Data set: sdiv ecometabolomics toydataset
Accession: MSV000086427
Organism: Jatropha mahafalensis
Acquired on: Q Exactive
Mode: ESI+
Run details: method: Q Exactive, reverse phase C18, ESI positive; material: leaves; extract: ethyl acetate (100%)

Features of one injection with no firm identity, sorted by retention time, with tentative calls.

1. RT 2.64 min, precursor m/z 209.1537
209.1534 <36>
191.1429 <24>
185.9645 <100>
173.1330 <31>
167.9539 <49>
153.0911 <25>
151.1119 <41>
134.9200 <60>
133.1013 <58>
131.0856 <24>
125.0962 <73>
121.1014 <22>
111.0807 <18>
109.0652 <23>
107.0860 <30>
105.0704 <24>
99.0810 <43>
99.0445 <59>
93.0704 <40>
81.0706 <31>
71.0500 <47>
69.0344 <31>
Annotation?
Peaks explained: 125.0962 C8H13O+, 99.0445 C5H7O2+. Composition C13H21O2+; not identified further. Possibly formed in the source.

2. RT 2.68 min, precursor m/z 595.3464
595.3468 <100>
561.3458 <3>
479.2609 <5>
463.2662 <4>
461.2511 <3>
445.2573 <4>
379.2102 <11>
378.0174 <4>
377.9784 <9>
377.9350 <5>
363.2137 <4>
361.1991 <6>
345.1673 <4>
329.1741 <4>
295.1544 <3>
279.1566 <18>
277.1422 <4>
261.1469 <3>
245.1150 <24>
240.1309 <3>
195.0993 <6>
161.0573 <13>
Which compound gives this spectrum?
Candidate ion formulas, none certain: C30H52NaO10+ (82% of fragment height).

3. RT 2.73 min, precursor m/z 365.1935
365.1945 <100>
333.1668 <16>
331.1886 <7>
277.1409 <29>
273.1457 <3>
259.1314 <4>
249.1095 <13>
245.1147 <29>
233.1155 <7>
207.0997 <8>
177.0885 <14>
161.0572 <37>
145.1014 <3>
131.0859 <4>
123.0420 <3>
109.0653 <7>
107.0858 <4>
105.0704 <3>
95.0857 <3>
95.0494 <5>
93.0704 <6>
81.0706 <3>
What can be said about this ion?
Fragments: 277.1409 C14H22NaO4+, 161.0572 C8H10NaO2+. Ion formula probably C18H30NaO6+.

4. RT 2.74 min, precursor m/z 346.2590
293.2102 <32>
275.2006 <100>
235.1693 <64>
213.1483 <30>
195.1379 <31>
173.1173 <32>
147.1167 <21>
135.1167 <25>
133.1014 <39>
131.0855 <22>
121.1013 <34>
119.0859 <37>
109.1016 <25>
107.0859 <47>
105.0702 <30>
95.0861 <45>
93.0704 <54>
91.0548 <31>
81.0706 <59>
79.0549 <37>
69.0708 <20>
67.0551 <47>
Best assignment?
Fragment formulas: 275.2006 C18H27O2+, 235.1693 C15H23O2+, 81.0706 C6H9+. Tentatively the lipid FA 18:2;O3 (C18H32O5, [M+NH4]+).

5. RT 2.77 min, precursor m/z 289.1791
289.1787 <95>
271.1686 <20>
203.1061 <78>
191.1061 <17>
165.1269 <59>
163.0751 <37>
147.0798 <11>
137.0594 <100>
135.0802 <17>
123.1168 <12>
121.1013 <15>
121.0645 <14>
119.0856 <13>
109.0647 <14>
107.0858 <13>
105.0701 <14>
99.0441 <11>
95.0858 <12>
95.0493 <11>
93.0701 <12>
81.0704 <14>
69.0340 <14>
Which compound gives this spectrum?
Mass differences fit H2O to 271.1686. Fragments with one fitting formula: 123.1168 C9H15+, 119.0856 C9H11+, 107.0858 C8H11+, 105.0701 C8H9+, 95.0858 C7H11+, 93.0701 C7H9+, 81.0704 C6H9+, 69.0340 C4H5O+.

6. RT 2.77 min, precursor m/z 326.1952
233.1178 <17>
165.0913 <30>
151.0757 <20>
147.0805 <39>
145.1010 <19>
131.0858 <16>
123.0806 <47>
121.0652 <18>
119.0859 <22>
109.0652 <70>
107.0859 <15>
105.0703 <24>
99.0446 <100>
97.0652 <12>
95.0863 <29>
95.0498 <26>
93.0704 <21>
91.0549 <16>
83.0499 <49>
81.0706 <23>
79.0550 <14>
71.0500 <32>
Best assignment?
Main product ions: 109.0652 C7H9O+, 99.0446 C5H7O2+. Likely formula C17H24O5 ([M+NH4]+, ion C17H28NO5+).

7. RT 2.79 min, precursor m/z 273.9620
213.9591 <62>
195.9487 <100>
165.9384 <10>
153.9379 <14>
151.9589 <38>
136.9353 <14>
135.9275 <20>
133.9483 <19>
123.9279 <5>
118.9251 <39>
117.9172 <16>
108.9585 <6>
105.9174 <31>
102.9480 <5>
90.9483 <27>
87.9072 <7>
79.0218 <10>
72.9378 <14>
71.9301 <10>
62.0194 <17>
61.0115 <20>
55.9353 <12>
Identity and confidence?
Likely inorganic or metal-containing ion.

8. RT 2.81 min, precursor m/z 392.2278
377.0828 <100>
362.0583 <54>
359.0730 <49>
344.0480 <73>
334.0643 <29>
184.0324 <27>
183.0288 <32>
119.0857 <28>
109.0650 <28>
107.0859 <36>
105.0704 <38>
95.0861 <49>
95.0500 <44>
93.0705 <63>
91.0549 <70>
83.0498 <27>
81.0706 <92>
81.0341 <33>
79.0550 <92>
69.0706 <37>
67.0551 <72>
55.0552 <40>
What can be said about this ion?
Main product ions: 91.0549 C7H7+, 81.0706 C6H9+, 79.0550 C6H7+, 67.0551 C5H7+. Likely formula C18H30O8 ([M+NH4]+, ion C18H34NO8+).

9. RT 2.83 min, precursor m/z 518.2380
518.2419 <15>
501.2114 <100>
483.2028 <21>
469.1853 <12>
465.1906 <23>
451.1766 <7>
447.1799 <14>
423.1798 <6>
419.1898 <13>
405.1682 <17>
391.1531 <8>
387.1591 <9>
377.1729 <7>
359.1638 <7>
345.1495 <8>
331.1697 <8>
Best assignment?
Peaks explained: 501.2114 C27H33O9+, 465.1906 C27H29O7+. Likely formula C27H32O9 ([M+NH4]+, ion C27H36NO9+).

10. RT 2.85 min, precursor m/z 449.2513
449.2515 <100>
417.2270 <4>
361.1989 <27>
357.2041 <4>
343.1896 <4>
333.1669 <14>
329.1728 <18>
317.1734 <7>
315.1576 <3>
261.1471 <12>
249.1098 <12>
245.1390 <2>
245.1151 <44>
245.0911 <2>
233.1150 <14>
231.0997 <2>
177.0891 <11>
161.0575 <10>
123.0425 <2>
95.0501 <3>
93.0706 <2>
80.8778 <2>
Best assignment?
Fragments: 361.1989 C19H30NaO5+, 329.1728 C18H26NaO4+, 245.1151 C13H18NaO3+, 233.1150 C12H18NaO3+. Ion formula probably C23H38NaO7+.

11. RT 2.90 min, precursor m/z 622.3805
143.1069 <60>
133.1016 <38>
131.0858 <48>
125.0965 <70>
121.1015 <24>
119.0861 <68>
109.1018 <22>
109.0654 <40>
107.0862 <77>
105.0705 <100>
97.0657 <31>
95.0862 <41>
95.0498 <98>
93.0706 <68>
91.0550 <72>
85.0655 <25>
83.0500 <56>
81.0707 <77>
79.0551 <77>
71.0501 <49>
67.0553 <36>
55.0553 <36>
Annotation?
Candidate ion formulas, none certain: C30H56NO12+ (96% of fragment height). Assuming C30H56NO12+: main product ions: 107.0862 C8H11+, 105.0705 C8H9+, 95.0498 C6H7O+, 91.0550 C7H7+, 81.0707 C6H9+, 79.0551 C6H7+.

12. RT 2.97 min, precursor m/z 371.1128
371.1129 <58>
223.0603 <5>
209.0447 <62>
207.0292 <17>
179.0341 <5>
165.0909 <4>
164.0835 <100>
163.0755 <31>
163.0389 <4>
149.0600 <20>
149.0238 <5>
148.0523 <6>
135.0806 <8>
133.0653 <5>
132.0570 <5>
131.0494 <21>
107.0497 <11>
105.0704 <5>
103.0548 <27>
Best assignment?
Main product ions: 209.0447 C10H9O5+, 163.0755 C10H11O2+, 131.0494 C9H7O+, 103.0548 C8H7+. [M+H]+ of C20H18O7; a weak lead is COc1cc(C2Oc3c(OC)cc4ccc(=O)oc4c3OC2C)ccc1O or something close to it. Likely class: Coumarinolignans.
Chance of each structure for C20H18O7 [M+H]+: COc1cc(C2Oc3c(OC)cc4ccc(=O)oc4c3OC2C)ccc1O 0.11 | COc1cc(C2Oc3c(c(OC)cc4ccc(=O)oc34)OC2C)ccc1O 0.09 | none of these 0.80

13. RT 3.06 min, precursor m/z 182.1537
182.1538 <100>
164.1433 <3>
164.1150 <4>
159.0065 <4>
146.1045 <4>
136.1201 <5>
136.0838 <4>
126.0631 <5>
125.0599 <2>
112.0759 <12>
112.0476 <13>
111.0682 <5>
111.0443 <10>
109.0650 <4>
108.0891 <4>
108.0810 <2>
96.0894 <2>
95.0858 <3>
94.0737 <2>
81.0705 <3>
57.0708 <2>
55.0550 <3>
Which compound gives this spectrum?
Main product ions: 164.1433 C11H18N+, 112.0759 C6H10NO+, 109.0650 C7H9O+. Likely formula C11H19NO ([M+H]+, ion C11H20NO+).

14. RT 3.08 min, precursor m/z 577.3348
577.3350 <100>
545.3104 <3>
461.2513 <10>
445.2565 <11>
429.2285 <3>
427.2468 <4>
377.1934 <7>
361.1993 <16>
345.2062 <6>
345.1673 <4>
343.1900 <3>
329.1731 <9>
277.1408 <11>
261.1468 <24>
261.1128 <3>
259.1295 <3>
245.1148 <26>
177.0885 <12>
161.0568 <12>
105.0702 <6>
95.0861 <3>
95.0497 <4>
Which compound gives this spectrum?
Main product ions: 261.1468 C14H22NaO3+, 245.1148 C13H18NaO3+. Likely formula C30H50O9 ([M+Na]+, ion C30H50NaO9+).

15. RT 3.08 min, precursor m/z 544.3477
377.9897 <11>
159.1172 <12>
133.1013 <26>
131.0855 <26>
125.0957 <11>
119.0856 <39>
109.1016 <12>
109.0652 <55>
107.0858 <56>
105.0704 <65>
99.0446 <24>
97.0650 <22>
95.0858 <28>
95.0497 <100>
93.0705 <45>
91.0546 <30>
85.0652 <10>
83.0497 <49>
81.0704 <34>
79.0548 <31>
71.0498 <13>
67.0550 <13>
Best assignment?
Candidate ion formulas, none certain: C28H50NO9+ (97% of fragment height). Assuming C28H50NO9+: fragments: 107.0858 C8H11+, 105.0704 C8H9+, 95.0497 C6H7O+.

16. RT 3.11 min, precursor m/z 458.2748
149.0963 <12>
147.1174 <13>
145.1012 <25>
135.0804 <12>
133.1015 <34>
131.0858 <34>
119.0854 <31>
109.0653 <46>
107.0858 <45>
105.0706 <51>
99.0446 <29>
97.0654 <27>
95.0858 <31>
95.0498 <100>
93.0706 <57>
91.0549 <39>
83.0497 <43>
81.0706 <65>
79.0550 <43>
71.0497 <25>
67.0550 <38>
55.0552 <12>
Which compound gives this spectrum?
Fragment formulas: 105.0706 C8H9+, 95.0498 C6H7O+, 93.0706 C7H9+, 81.0706 C6H9+. Ion formula probably C23H40NO8+.

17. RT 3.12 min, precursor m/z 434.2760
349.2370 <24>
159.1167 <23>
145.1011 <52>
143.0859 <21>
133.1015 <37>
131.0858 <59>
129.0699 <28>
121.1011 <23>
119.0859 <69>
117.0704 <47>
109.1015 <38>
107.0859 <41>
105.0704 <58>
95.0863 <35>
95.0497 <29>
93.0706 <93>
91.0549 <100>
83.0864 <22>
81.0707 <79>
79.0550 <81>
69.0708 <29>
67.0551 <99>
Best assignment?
Ion formula probably C21H40NO8+. Another ion of the same compound would help confirm this.

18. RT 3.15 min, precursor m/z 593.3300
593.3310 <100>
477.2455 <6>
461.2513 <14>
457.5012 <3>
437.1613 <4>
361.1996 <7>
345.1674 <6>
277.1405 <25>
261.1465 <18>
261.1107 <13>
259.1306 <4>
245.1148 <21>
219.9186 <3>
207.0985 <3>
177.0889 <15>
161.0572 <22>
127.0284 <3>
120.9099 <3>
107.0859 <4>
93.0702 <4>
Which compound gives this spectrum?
Likely formula C30H50O10 ([M+Na]+, ion C30H50NaO10+). Another ion of the same compound would help confirm this.

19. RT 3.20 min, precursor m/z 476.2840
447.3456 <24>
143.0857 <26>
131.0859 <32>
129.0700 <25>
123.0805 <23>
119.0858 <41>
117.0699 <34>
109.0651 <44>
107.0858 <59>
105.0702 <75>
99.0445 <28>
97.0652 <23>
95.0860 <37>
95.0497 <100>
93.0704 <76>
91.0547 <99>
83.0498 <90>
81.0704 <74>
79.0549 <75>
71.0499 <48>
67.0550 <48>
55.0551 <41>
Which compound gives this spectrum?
Candidate ion formulas, none certain: C27H42NO4S+ (97% of fragment height); C23H42NO9+ (97% of fragment height). Fragments with one fitting formula: 107.0858 C8H11+, 105.0702 C8H9+, 95.0497 C6H7O+, 93.0704 C7H9+, 91.0547 C7H7+, 83.0498 C5H7O+, 81.0704 C6H9+, 79.0549 C6H7+. Often a marker: 91.0547 (benzyl or tropylium); isomers are possible.

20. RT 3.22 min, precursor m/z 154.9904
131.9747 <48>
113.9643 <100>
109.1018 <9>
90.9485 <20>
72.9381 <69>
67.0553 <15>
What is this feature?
Likely inorganic or metal-containing ion.

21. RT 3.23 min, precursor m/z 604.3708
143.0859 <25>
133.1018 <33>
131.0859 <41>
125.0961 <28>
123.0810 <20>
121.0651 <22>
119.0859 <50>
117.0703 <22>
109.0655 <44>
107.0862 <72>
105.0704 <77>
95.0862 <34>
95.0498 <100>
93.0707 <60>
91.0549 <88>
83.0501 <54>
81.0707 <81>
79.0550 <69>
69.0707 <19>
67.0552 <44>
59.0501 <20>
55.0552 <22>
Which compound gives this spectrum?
Fragments: 105.0704 C8H9+, 95.0498 C6H7O+, 91.0549 C7H7+, 81.0707 C6H9+. Ion formula probably C30H54NO11+.

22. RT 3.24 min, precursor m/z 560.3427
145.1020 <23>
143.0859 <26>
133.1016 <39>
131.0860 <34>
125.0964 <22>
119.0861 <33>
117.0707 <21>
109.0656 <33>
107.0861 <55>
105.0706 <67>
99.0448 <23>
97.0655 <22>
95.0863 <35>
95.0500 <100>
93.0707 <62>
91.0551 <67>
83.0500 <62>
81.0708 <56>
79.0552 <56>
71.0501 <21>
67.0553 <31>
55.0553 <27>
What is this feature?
Fragments: 105.0706 C8H9+, 95.0500 C6H7O+, 91.0551 C7H7+. Ion formula probably C28H50NO10+.
